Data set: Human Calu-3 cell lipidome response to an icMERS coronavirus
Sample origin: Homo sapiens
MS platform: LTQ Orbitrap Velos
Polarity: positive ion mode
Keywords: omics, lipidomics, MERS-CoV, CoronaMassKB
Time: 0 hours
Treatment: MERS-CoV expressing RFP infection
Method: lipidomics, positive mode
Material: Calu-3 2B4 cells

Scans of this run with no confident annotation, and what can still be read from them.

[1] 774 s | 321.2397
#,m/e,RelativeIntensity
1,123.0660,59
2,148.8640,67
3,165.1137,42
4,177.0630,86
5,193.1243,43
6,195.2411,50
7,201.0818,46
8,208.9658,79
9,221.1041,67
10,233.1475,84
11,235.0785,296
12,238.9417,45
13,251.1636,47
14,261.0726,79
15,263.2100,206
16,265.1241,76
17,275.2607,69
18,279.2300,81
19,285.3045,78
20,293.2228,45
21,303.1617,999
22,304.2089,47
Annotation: Ion formula probably C20H33O3+. A better scan would help confirm this. Some main peaks are unassigned, so the spectrum may be mixed.

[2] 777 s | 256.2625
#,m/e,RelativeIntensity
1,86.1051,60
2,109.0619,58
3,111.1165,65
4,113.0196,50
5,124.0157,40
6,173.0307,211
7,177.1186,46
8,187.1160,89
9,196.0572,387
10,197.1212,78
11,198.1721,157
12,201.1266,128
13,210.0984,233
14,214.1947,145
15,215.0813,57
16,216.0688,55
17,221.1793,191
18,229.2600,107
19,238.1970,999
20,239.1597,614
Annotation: Ion formula probably C16H34NO+. A better scan would help confirm this. Some main peaks are unassigned, so the spectrum may be mixed.

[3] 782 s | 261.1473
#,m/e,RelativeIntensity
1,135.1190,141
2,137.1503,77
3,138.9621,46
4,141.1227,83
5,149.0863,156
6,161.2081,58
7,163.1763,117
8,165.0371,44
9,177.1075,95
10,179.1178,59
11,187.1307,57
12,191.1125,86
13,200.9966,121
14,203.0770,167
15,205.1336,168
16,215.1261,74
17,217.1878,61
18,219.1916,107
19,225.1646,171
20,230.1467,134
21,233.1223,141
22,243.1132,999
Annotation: Composition C16H21O3+; not identified further. A better scan would help confirm this. Some main peaks are unassigned, so the spectrum may be mixed.
